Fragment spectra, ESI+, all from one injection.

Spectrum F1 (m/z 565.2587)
strong (>30%): 389.230 [C21H34NaO5+] 565.260 [C27H42NaO11+ (precursor)]
medium (5-30%): 387.213 390.233 563.247
weak (<5%): 181.012 199.021 [C6H8NaO6+] 388.218 391.237 474.744
Annotation: Ion C27H42NaO11+, likely [M+Na]+ of C27H42O11; structure open. tR 605 s.
Candidates for C27H42O11 [M+Na]+, with the chance of each: Cortolone-3-glucuronide, CC12CC(OC3OC(C(=O)O)C(O)C(O)C3O)CCC1CCC1C2C(=O)CC2(C)C1CCC2(O)C(O)CO: 46%; CC12CCC(O)CC1CCC1C2C(O)CC2(C)C1CCC2(O)C(=O)COC1OC(C(=O)O)C(O)C(O)C1O: 6%; CC12CCC(OC3OC(C(=O)O)C(O)C(O)C3O)CC1CCC1C2C(O)CC2(C)C1CCC2(O)C(=O)CO: 4%; other: 44%

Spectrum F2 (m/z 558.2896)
strong (>30%): 329.211 [C21H29O3+] 347.221 [C21H31O4+] 365.232 [C21H33O5+]
medium (5-30%): 141.018 [C6H5O4+] 149.133 [C11H17+] 159.029 [C6H7O5+] 243.175 [C17H23O+] 269.190 [C19H25O+] 271.206 [C19H27O+] 311.200 330.215 331.226 [C21H31O3+] 348.225 366.235 472.220 [C22H34NO10+ (C5H10O lost)] 558.291 [C27H44NO11+ (precursor)]
weak (<5%): 93.070 95.085 107.085 109.101 121.101 135.117 139.075 147.118 177.039 253.196 283.206 293.189 299.201 [C20H27O2+] 349.232 472.723 473.230 507.257 523.251 541.264 543.278
Annotation: Ion C27H44NO11+, likely [M+NH4]+ of C27H40O11; structure open. Class: Steroids and steroid derivatives. tR 608 s.
Candidates for C27H40O11 [M+NH4]+, with the chance of each: CC12CCC(OC3OC(C(=O)O)C(O)C(O)C3O)CC1CCC1C2C(=O)CC2(C)C1CCC2(O)C(=O)CO: 43%; CC12CCC(O)CC1CCC1C2C(=O)CC2(C)C1CCC2(O)C(=O)COC1OC(C(=O)O)C(O)C(O)C1O: 17%; Tetrahydroaldosterone-3-glucuronide, CC12CCC(OC3OC(C(=O)O)C(O)C(O)C3O)CC1CCC1C2C2CC3(C(O)O2)C(C(=O)CO)CCC13: 8%; other: 32%

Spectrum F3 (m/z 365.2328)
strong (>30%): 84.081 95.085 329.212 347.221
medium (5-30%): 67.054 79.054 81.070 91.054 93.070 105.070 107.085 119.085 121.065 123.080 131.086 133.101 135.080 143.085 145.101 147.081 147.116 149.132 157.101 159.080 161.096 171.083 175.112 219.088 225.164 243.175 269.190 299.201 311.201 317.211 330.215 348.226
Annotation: Losses from the precursor: H2O to 347.221, 2 H2O to 329.212, 3 H2O to 311.201. Low-mass fragments fit 157.101 C12H13+, 145.101 C11H13+, 133.101 C10H13+, 131.086 C10H11+, 105.070 C8H9+, 95.085 C7H11+, 93.070 C7H9+, 91.054 C7H7+, 84.081 C5H10N+, 81.070 C6H9+, 79.054 C6H7+, 67.054 C5H7+. No formula scored well. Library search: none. tR 608 s.

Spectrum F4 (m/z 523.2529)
strong (>30%): 329.212 [C21H29O3+] 347.222 [C21H31O4+]
medium (5-30%): 225.164 [C17H21+] 243.175 [C17H23O+] 299.201 [C20H27O2+] 311.202 [C21H27O2+] 317.211 [C20H29O3+] 330.214 348.226 505.244 [C27H37O9+ (H2O lost)]
weak (<5%): 81.070 93.070 95.085 107.086 109.101 121.101 [C9H13+] 133.101 135.081 [C9H11O+] 135.117 141.018 [C6H5O4+] 147.116 149.133 [C11H17+] 159.028 227.142 253.196 269.192 271.206 283.205 293.190 313.218 329.174 [C20H25O4+] 331.225 345.203 349.231 521.236
Annotation: Ion C27H39O10+, likely [M+H]+ of C27H38O10; structure open. Class: Steroids and steroid derivatives. tR 609 s.

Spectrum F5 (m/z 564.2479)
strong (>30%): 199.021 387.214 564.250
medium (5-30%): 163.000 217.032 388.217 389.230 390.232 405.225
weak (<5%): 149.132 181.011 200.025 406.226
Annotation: Tentative composition C27H40NaO11+. The selected precursor is its M+1 isotope peak. tR 609 s.

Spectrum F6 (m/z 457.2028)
strong (>30%): 281.173 [C14H26NaO4+] 457.204 [C20H34NaO10+ (precursor)]
medium (5-30%): 279.156 [C14H24NaO4+] 282.176 455.189
weak (<5%): 414.299
Annotation: Ion C20H34NaO10+, likely [M+Na]+ of C20H34O10; structure open. This ion alone may not settle the call. tR 615 s.

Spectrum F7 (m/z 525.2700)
strong (>30%): 295.206 [C21H27O+] 301.217 [C20H29O2+] 313.216 [C21H29O2+] 331.226 [C21H31O3+] 349.238 [C21H33O4+]
medium (5-30%): 95.085 [C7H11+] 107.085 [C8H11+] 121.101 [C9H13+] 131.085 [C10H11+] 135.117 [C10H15+] 141.018 [C6H5O4+] 145.102 [C11H13+] 147.117 [C11H15+] 159.117 [C12H15+] 161.132 [C12H17+] 187.149 [C14H19+] 253.195 [C19H25+] 255.210 [C19H27+] 267.211 [C20H27+] 271.206 [C19H27O+] 277.196 [C21H25+] 283.206 [C20H27O+] 285.223 [C20H29O+] 296.209 299.200 [C20H27O2+] 302.221 314.220 317.211 [C20H29O3+] 319.228 [C20H31O3+] 320.234 332.230 350.240 351.249 489.248 [C27H37O8+ (2 H2O lost)] 507.256 [C27H39O9+ (H2O lost)] 525.269 [C27H41O10+ (precursor)]
Annotation: Ion C27H41O10+, likely [M+H]+ of C27H40O10; structure open. tR 617 s.
Candidates for C27H40O10 [M+H]+, with the chance of each: CC12CC(=O)C3C(CCC4CC(O)CCC43C)C1CCC2C(=O)COC1OC(C(=O)O)C(O)C(O)C1O: 8%; CC12CC(=O)C3C(CCC4CC(OC5OC(C(=O)O)C(O)C(O)C5O)CCC43C)C1CCC2C(=O)CO: 7%; CC12CCC(=O)CC1CCC1C2CCC2(C)C1CCC2(O)C(=O)COC1OC(C(=O)O)C(O)C(O)C1O (in silico): 3%; other: 82%

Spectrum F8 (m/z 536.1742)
strong (>30%): 123.044 [C7H7O2+] 135.044 [C8H7O2+] 161.060 [C10H9O2+] 173.060 [C11H9O2+] 191.071 [C11H11O3+] 221.081 [C12H13O4+] 233.081 [C13H13O4+] 325.106 [C19H17O5+]
medium (5-30%): 85.028 [C4H5O2+] 113.023 [C5H5O3+] 124.047 136.048 139.039 [C7H7O3+] 141.018 [C6H5O4+] 143.049 [C10H7O+] 145.065 [C10H9O+] 149.060 [C9H9O2+] 151.039 [C8H7O3+] 157.065 [C11H9O+] 159.029 [C6H7O5+] 162.063 174.063 175.075 [C11H11O2+] 185.060 [C12H9O2+] 187.076 [C12H11O2+] 203.070 [C12H11O3+] 222.085 234.084 295.097 [C18H15O4+] 307.096 [C19H15O4+] 326.110 501.140 [C25H25O11+ (H2O + NH3 lost)]
weak (<5%): 73.028 [C3H5O2+] 131.034 [C5H7O4+] 192.073 255.066
Annotation: Tentatively O=C(O)C1OC(Oc2ccc(C3OCC4C(c5ccc6c(c5)OCO6)OCC34)cc2O)C(O)C(O)C1O or a related isomer (C25H26O12, [M+NH4]+). Class: Lignan glycosides. tR 620 s.
Candidates for C25H26O12 [M+NH4]+, with the chance of each: O=C(O)C1OC(Oc2ccc(C3OCC4C(c5ccc6c(c5)OCO6)OCC34)cc2O)C(O)C(O)C1O: 39%; O=C(O)C1OC(Oc2cc(C3OCC4C(c5ccc6c(c5)OCO6)OCC34)ccc2O)C(O)C(O)C1O: 24%; other: 37%

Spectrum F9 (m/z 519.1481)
strong (>30%): 123.044 [C7H7O2+] 135.044 [C8H7O2+] 161.060 [C10H9O2+] 173.060 [C11H9O2+] 325.107 [C19H17O5+]
medium (5-30%): 85.028 [C4H5O2+] 113.023 [C5H5O3+] 124.047 131.050 [C9H7O+] 136.047 139.039 [C7H7O3+] 141.018 [C6H5O4+] 143.049 [C10H7O+] 145.064 [C10H9O+] 149.059 [C9H9O2+] 151.039 [C8H7O3+] 157.065 [C11H9O+] 159.029 [C6H7O5+] 162.063 174.063 175.075 [C11H11O2+] 185.060 [C12H9O2+] 187.075 [C12H11O2+] 191.070 [C11H11O3+] 203.070 [C12H11O3+] 221.081 [C12H13O4+] 233.081 [C13H13O4+] 255.065 [C15H11O4+] 277.086 [C18H13O3+] 289.085 [C19H13O3+] 295.096 [C18H15O4+] 307.096 [C19H15O4+] 326.110
weak (<5%): 129.069 [C10H9+] 222.085 249.091 [C17H13O2+]
Annotation: Tentatively O=C(O)C1OC(Oc2ccc(C3OCC4C(c5ccc6c(c5)OCO6)OCC34)cc2O)C(O)C(O)C1O or a related isomer (C25H26O12, [M+H]+). Class: Lignan glycosides. tR 621 s.
Candidates for C25H26O12 [M+H]+, with the chance of each: O=C(O)C1OC(Oc2ccc(C3OCC4C(c5ccc6c(c5)OCO6)OCC34)cc2O)C(O)C(O)C1O: 36%; O=C(O)C1OC(Oc2cc(C3OCC4C(c5ccc6c(c5)OCO6)OCC34)ccc2O)C(O)C(O)C1O: 8%; other: 56%

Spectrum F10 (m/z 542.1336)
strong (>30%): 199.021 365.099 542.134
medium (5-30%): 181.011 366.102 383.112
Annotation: Formula candidates: C24H25NNaO12+ (score 0.08, explains 100%). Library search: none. tR 622 s.

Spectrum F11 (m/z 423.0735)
strong (>30%): 123.044 [C7H7O2+] 135.044 [C8H7O2+] 203.001 [C7H7O5S+]
medium (5-30%): 124.047 129.070 [C10H9+] 131.049 [C9H7O+] 136.047 143.049 [C10H7O+] 151.040 [C8H7O3+] 157.065 [C11H9O+] 161.060 [C10H9O2+] 173.060 [C11H9O2+] 185.059 [C12H9O2+] 187.075 [C12H11O2+] 245.079 [C14H13O4+] 277.087 [C18H13O3+] 295.096 [C18H15O4+] 375.053 [C18H15O7S+ (CH4O2 lost)] 405.064 [C19H17O8S+ (H2O lost)]
weak (<5%): 93.034 103.055 [C8H7+] 115.055 128.061 145.064 149.060 159.044 174.064 175.075 204.005 219.081 237.092 247.078 249.092 307.097 325.108 421.109
Annotation: Tentative composition C19H19O9S+. This ion alone may not settle the call. tR 627 s.

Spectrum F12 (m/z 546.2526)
strong (>30%): 197.081 [C10H13O4+]
medium (5-30%): 135.044 [C8H7O2+] 141.018 [C6H5O4+] 149.023 [C8H5O3+] 198.084 335.184 [C19H27O5+] 371.111 371.220 [C23H31O4+]
weak (<5%): 81.033 [C5H5O+] 237.113 [C13H17O4+] 353.103
Annotation: Ion C25H40NO12+, likely [M+NH4]+ of C25H36O12; structure open. A better scan would help confirm this. tR 654 s.

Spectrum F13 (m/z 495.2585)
strong (>30%): 319.227 [C20H31O3+]
medium (5-30%): 109.101 [C8H13+] 121.101 [C9H13+] 165.128 [C11H17O+] 255.211 [C19H27+] 273.221 [C19H29O+] 274.224 283.205 [C20H27O+] 301.216 [C20H29O2+] 320.230
weak (<5%): 59.049 95.086 [C7H11+] 107.085 119.085 123.117 125.096 135.117 139.112 [C9H15O+] 147.117 149.132 191.142 256.213 259.206 302.220 321.233 337.239
Annotation: Tentative composition C26H39O9+. tR 672 s.
Candidates for C26H38O9 [M+H]+, with the chance of each: CC12CCC3C(CCC4C(C)(C(=O)OC5OC(C(=O)O)C(O)C(O)C5O)CCCC34C)(CC1=O)C2 (in silico): 11%; other: 89%

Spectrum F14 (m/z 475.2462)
strong (>30%): 85.028 [C4H5O2+] 475.247 [C22H39N2O7S+ (precursor)]
medium (5-30%): 60.081 [C3H10N+] 81.070 [C6H9+] 122.027 [C3H8NO2S+] 253.145
weak (<5%): 67.054 [C5H7+] 81.034 [C5H5O+] 84.080 [C5H10N+] 86.031 107.086 [C8H11+] 109.102 [C8H13+] 123.117 [C9H15+] 130.048 [C5H8NO3+] 130.086 [C6H12NO2+] 133.101 [C10H13+] 135.045 [C8H7O2+] 144.102 [C7H14NO2+] 151.112 [C10H15O+] 256.154 [C13H22NO4+] 319.225
Annotation: Ion C22H39N2O7S+, likely [M+H]+ of C22H38N2O7S; structure open. tR 673 s.
Candidates for C22H38N2O7S [M+H]+, with the chance of each: CCCCCC=CC(CC(=O)OC(CC(=O)[O-])C[N+](C)(C)C)SCC(NC(C)=O)C(=O)O (in silico): 15%; other: 85%

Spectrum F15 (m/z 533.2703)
strong (>30%): 533.272 [C27H42NaO9+ (precursor)]
medium (5-30%): 62.060 199.023 340.283 357.240 [C21H34NaO3+] 358.251 358.297 491.261 [C25H40NaO8+ (C2H2O lost)]
weak (<5%): 95.085 [C7H11+] 137.133 [C10H17+]
Annotation: Ion C27H42NaO9+, likely [M+Na]+ of C27H42O9; structure open. Class: Steroids and steroid derivatives. A better scan would help confirm this. tR 684 s.
Candidates for C27H42O9 [M+Na]+, with the chance of each: 17alpha-hydroxypregnanolone glucuronide, CC(=O)C1(O)CCC2C3CCC4CC(OC5OC(C(=O)O)C(O)C(O)C5O)CCC4(C)C3CCC21C: 6%; CC12CCC(O)CC1CCC1C2CCC2(C)C(C(=O)COC3OC(C(=O)O)C(O)C(O)C3O)CCC12: 4%; other: 90%

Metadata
Species: Homo sapiens
Mass spectrometer: impact II
This injection: material: urine; dose: High concentration; method: reversed-phase, positive mode
Project: MetaboLights MTBLS1572 - GNPS Comparison of Full-Scan, Data-Dependent, and Data-Independent Acquisition Modes in Liquid Chromatography-Mass Spectrometry Based Untargeted Metabolomics.
Repository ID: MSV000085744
